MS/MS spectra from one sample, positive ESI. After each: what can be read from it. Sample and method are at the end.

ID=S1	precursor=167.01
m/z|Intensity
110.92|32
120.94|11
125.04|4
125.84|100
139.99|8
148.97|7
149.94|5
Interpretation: Reads as inorganic or metal-containing ion. Retention time: 3.9 min.

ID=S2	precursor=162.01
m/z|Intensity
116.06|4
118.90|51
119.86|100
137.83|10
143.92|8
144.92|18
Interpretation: Reads as inorganic or metal-containing ion. Retention time: 5.0 min.

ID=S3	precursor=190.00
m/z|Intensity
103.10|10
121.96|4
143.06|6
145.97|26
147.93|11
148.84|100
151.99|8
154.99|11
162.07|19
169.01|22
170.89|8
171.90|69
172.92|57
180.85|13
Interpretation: Reads as inorganic or metal-containing ion. Retention time: 3.6 min.

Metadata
Source given for the study: sea water
Acquired on: TSQ Vantage (Thermo Scientific)
This injection: setting: coastal bay, surface water; material: surface seawater; method: reverse phase LC, TSQ Vantage SRM, ESI
Dataset: MetaboLights MTBLS293 - GNPS Metabolites from surface seawater collected in Narragansett Bay
Tags: sea water
